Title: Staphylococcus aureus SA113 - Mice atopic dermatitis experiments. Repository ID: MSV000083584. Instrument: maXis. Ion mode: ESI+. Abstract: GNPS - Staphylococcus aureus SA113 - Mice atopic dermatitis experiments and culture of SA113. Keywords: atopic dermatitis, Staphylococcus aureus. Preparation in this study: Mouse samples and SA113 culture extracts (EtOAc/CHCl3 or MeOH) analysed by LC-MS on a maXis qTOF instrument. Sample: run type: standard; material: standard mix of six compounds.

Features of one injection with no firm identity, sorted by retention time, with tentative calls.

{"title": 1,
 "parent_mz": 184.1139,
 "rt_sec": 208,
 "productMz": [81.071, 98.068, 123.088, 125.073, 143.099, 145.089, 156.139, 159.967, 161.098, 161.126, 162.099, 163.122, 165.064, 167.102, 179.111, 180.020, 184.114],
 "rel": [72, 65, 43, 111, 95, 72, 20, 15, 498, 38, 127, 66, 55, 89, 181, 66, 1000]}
Formula: undetermined. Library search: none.

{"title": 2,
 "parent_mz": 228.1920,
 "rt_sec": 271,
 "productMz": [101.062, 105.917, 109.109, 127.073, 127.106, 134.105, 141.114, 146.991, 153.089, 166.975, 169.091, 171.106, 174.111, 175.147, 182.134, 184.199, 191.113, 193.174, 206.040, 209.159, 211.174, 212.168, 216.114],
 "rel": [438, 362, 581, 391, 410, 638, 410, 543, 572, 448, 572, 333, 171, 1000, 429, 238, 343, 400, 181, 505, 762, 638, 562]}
Ion formula C13H26NO2+; adduct and structure open. This scan alone may not settle the call.

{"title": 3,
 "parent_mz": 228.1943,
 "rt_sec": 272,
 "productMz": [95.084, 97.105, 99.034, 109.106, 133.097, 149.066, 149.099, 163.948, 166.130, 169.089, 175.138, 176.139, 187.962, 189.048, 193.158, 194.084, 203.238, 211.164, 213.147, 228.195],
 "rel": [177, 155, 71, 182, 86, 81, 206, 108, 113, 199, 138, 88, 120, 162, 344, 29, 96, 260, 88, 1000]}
Best ion formula, uncertain: C13H26NO2+.

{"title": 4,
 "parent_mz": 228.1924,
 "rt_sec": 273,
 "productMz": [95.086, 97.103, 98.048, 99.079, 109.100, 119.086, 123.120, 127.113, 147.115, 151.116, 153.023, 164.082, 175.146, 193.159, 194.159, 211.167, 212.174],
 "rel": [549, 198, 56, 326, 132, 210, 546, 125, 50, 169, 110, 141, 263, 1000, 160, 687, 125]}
Best ion formula, uncertain: C13H26NO2+.

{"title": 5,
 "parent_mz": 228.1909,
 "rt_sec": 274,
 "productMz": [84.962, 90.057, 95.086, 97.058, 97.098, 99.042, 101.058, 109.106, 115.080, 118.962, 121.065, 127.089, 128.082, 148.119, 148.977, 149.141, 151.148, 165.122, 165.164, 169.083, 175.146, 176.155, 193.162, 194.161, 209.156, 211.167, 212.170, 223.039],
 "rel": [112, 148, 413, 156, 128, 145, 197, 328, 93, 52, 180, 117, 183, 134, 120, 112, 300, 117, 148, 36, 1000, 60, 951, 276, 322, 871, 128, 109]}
Mass differences fit NH3 to 211.167. Formula: undetermined. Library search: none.

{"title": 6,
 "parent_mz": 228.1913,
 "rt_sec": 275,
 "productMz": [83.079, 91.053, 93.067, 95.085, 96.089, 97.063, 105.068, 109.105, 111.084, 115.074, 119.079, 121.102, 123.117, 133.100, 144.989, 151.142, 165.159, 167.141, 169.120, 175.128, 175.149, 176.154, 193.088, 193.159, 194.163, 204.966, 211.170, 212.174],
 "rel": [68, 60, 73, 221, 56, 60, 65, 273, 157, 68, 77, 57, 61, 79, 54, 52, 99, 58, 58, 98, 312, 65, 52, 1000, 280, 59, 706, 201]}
Formula: undetermined. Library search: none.

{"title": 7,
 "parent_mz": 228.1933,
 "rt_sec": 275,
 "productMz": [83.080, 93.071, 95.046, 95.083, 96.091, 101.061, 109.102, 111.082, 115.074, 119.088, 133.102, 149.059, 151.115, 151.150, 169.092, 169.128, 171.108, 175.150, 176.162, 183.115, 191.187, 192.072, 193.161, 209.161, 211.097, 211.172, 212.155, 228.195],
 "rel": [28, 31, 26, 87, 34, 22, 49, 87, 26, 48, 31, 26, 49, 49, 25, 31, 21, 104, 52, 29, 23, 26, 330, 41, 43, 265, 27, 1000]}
Ion formula C13H26NO2+; adduct and structure open.

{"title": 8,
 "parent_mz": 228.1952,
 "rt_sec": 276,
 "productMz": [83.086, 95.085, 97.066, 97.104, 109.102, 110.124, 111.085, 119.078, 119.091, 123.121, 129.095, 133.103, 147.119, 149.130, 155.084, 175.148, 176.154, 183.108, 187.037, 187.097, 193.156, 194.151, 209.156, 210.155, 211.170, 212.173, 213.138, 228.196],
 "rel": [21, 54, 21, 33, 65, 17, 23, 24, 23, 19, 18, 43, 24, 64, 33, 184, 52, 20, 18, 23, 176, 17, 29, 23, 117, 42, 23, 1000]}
Ion formula C13H26NO2+; adduct and structure open. This scan alone may not settle the call.

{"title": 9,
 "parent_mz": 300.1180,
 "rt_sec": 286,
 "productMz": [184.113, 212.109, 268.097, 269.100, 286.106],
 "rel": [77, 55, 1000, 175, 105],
 "ion": ["C13H14N+", "C14H14NO+ loss of C3H4O3", "C16H14NO3+ loss of CH4O", "", "C16H16NO4+ loss of CH2"]}
Likely formula C17H17NO4 ([M+H]+, ion C17H18NO4+). This scan alone may not settle the call. Estimated probability 0.93.
Chance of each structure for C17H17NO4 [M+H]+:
- COC(=O)c1cc2cc3c4c(c2oc1=O)CCCN4CCC3 (in silico) 0.18
- not listed 0.82

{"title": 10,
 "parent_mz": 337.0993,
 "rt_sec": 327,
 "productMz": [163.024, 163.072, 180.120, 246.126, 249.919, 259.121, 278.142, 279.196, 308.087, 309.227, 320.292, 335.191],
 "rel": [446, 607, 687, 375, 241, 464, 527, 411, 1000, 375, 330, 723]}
Ion formula C18H18NaO5+; adduct and structure open. Another ion of the same compound would help confirm this.

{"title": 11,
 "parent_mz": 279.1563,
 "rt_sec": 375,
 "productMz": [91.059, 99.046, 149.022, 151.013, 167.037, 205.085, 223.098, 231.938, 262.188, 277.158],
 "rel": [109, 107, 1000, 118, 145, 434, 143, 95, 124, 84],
 "ion": ["", "", "C8H5O3+", "", "", "C12H13O3+ loss of C4H10O", "C12H15O4+ loss of C4H8", "", "", ""]}
Tentatively Dibutyl phthalate, CCCCOC(=O)c1ccccc1C(=O)OCCCC or a related isomer (C16H22O4, [M+H]+). Likely class: Benzene and substituted derivatives. This scan alone may not settle the call. Estimated probability 0.55.
Chance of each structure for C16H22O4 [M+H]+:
- Dibutyl phthalate, CCCCOC(=O)c1ccccc1C(=O)OCCCC 0.35
- Butyl isobutyl phthalate, CCCCOC(=O)c1ccccc1C(=O)OCC(C)C 0.17
- Diisobutyl phthalate, CC(C)COC(=O)c1ccccc1C(=O)OCC(C)C 0.04
- not listed 0.44

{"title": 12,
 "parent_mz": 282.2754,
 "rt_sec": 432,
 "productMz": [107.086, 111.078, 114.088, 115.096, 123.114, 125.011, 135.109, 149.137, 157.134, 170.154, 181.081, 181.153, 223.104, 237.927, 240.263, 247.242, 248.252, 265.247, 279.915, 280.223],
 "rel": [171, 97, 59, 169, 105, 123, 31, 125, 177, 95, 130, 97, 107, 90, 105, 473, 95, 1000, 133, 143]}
Ion formula C18H36NO+; adduct and structure open. This scan alone may not settle the call.

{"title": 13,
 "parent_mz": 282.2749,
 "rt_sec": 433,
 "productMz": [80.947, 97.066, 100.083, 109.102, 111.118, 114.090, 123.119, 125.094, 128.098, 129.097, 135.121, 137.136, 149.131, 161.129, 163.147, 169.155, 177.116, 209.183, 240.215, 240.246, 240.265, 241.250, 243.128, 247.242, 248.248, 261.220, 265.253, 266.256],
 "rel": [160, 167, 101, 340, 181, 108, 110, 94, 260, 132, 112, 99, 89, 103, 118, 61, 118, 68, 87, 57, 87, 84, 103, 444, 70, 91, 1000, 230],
 "ion": ["", "C6H9O+", "", "C8H13+", "C8H15+", "", "C9H15+", "", "", "", "", "", "", "", "", "", "", "", "", "", "", "", "", "C18H31+ loss of H2O + NH3", "", "", "C18H33O+ loss of NH3", ""]}
Best ion formula, uncertain: C18H36NO+. Estimated probability 0.54.

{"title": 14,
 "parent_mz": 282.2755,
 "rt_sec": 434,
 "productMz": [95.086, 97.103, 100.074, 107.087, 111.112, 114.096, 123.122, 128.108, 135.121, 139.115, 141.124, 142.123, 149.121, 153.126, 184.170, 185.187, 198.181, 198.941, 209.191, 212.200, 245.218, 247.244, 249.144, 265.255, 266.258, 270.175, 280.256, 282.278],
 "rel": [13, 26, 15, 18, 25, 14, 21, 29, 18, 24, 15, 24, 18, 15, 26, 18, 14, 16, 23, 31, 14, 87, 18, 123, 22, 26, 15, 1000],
 "ion": ["C7H11+", "C7H13+", "", "C8H11+", "", "", "", "C7H14NO+", "", "", "", "C8H16NO+", "", "", "C11H22NO+ loss of C7H14", "", "", "", "C14H25O+ loss of C4H11N", "C13H26NO+ loss of C5H10", "", "C18H31+ loss of H2O + NH3", "", "C18H33O+ loss of NH3", "", "", "", "C18H36NO+ precursor"]}
Probably FA 18:1 amide, C18H35NO, as [M+H]+. Estimated probability 0.76.

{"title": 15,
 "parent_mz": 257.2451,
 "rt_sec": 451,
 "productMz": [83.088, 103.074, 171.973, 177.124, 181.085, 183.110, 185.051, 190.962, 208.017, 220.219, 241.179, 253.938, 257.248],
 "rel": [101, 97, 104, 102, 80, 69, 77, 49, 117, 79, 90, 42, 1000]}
Best ion formula, uncertain: C16H33O2+. This scan alone may not settle the call.

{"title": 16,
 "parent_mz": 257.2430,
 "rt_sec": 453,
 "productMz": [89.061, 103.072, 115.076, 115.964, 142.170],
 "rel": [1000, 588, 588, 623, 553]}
Best ion formula, uncertain: C16H33O2+. This scan alone may not settle the call.

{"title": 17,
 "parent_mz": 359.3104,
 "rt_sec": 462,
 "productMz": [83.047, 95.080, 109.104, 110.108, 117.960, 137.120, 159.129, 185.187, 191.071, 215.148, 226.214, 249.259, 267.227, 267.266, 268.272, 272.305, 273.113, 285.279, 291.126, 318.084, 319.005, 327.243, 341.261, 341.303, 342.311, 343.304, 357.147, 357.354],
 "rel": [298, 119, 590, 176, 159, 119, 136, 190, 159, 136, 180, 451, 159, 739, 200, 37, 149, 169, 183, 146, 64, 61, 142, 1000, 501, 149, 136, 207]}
Best ion formula, uncertain: C21H43O4+.

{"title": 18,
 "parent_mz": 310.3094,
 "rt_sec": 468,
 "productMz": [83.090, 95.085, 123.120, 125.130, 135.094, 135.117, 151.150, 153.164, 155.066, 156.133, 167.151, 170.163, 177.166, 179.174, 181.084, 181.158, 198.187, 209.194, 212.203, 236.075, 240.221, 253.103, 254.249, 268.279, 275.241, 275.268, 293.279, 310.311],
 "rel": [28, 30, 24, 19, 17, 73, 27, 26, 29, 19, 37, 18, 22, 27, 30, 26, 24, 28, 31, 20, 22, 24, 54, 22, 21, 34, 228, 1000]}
Best ion formula, uncertain: C20H40NO+. This scan alone may not settle the call.

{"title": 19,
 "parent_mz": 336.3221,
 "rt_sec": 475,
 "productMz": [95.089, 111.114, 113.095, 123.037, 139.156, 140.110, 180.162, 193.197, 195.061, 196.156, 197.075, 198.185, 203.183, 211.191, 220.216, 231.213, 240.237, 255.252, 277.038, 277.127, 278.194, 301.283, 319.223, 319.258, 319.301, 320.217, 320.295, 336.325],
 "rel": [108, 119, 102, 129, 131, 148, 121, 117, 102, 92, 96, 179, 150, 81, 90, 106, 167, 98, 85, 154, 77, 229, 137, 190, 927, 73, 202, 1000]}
Best ion formula, uncertain: C22H42NO+. The call may need more than this one scan.
